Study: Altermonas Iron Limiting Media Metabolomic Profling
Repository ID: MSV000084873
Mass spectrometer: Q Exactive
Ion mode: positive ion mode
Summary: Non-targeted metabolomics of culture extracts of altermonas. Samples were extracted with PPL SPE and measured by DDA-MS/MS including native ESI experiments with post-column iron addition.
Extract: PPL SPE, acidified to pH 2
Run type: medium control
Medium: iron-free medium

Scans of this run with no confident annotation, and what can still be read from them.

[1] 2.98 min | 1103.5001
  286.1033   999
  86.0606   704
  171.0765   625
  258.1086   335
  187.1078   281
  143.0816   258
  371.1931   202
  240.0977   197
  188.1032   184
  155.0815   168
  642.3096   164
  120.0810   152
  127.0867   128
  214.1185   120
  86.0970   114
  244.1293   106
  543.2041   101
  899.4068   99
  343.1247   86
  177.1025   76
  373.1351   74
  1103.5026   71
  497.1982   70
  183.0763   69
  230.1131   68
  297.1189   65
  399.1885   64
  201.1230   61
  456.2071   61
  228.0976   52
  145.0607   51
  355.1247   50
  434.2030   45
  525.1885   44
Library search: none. Formula: undetermined. Small ions: 171.0765 C7H11N2O3+, 145.0607 C5H9N2O3+, 143.0816 C6H11N2O2+, 120.0810 C8H10N+, 86.0970 C5H12N+, 86.0606 C4H8NO+. Often a marker: 120.0810 (phenylalanine immonium); isomers are possible.

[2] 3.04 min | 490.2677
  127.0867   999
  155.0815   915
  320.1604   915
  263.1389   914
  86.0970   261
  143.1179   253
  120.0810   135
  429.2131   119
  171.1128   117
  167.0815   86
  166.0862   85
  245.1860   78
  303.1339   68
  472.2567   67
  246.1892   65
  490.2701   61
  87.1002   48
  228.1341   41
Likely formula C24H35N5O6 ([M+H]+, ion C24H36N5O6+). Likely class: Polypeptides. Estimated probability 0.89.
Candidates for C24H35N5O6 [M+H]+, with the chance of each: 18% CC(N)C(=O)NC(C(=O)NCC(=O)N1CCCC1C(=O)NC(Cc1ccccc1)C(=O)O)C(C)C (in silico) | 82% something else
Peak assignments: 86.0970 C5H12N+ | 120.0810 C8H10N+ | 127.0867 C6H11N2O+ | 143.1179 C7H15N2O+ | 155.0815 C7H11N2O2+ | 166.0862 C9H12NO2+ | 167.0815 C8H11N2O2+ | 171.1128 C8H15N2O2+ | 228.1341 C10H18N3O3+ | 245.1860 C12H25N2O3+ | 263.1389 C14H19N2O3+ | 303.1339 C16H19N2O4+ | 320.1604 C16H22N3O4+ | 429.2131 C22H29N4O5+ | 472.2567 C24H34N5O5+ | 490.2701 precursor

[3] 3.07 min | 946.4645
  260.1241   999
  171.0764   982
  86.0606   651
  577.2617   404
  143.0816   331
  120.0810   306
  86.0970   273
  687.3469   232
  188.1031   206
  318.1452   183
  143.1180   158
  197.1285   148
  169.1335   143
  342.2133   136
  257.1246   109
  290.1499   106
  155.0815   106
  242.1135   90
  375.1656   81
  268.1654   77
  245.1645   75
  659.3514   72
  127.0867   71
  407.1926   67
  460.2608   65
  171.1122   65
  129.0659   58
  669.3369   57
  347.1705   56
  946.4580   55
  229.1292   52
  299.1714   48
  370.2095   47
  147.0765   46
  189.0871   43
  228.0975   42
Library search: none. Formula: undetermined. Small ions: 171.0764 C7H11N2O3+, 143.0816 C6H11N2O2+, 129.0659 C5H9N2O2+, 120.0810 C8H10N+, 86.0970 C5H12N+, 86.0606 C4H8NO+. Often a marker: 120.0810 (phenylalanine immonium), 86.0970 (leucine or isoleucine immonium); isomers are possible.

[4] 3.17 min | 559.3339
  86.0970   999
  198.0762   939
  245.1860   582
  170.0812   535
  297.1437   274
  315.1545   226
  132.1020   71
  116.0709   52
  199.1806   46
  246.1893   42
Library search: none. Formula: undetermined. Small ions: 116.0709 C5H10NO2+, 86.0970 C5H12N+. Often a marker: 86.0970 (leucine or isoleucine immonium); isomers are possible.

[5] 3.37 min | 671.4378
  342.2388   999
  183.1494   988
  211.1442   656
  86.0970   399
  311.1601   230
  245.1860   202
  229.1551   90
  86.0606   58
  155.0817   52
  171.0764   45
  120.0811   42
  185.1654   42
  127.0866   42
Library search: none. Formula: undetermined. Small ions: 86.0970 C5H12N+, 86.0606 C4H8NO+. Often a marker: 86.0970 (leucine or isoleucine immonium); isomers are possible.

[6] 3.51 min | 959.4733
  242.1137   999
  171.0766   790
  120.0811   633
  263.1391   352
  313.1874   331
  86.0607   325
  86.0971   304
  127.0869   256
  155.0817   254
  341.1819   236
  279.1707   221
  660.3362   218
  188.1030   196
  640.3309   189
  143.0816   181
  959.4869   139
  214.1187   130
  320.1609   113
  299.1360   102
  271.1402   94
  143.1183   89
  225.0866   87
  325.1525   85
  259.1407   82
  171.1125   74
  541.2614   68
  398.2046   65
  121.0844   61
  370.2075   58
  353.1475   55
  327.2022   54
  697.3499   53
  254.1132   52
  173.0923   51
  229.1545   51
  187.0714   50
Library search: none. Formula: undetermined. Small ions: 171.0766 C7H11N2O3+, 143.1183 C7H15N2O+, 143.0816 C6H11N2O2+, 127.0869 C6H11N2O+, 120.0811 C8H10N+, 86.0971 C5H12N+, 86.0607 C4H8NO+. Often a marker: 120.0811 (phenylalanine immonium), 86.0971 (leucine or isoleucine immonium); isomers are possible.

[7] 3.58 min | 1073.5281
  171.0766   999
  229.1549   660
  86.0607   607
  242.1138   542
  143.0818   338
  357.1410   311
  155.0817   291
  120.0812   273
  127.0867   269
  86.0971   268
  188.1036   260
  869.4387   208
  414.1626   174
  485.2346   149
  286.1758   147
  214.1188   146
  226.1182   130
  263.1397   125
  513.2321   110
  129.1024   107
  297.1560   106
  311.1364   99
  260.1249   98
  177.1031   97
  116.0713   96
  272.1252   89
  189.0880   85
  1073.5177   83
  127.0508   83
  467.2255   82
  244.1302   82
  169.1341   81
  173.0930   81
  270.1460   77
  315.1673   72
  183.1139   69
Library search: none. Formula: undetermined. Small ions: 171.0766 C7H11N2O3+, 169.1341 C9H17N2O+, 120.0812 C8H10N+, 116.0713 C5H10NO2+, 86.0971 C5H12N+, 86.0607 C4H8NO+. Often a marker: 120.0812 (phenylalanine immonium), 86.0971 (leucine or isoleucine immonium); isomers are possible.

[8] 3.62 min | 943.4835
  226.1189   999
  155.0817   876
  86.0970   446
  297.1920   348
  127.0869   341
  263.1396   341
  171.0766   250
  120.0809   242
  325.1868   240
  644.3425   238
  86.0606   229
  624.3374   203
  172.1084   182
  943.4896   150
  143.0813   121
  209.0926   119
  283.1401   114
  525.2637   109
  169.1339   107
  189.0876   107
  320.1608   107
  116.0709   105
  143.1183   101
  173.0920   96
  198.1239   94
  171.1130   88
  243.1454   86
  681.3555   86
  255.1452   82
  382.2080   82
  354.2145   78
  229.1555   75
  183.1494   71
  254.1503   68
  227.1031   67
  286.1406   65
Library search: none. Formula: undetermined. Small ions: 173.0920 C7H13N2O3+, 169.1339 C9H17N2O+, 143.1183 C7H15N2O+, 143.0813 C6H11N2O2+, 127.0869 C6H11N2O+, 120.0809 C8H10N+, 116.0709 C5H10NO2+, 86.0970 C5H12N+, 86.0606 C4H8NO+. Often a marker: 120.0809 (phenylalanine immonium), 86.0970 (leucine or isoleucine immonium); isomers are possible.
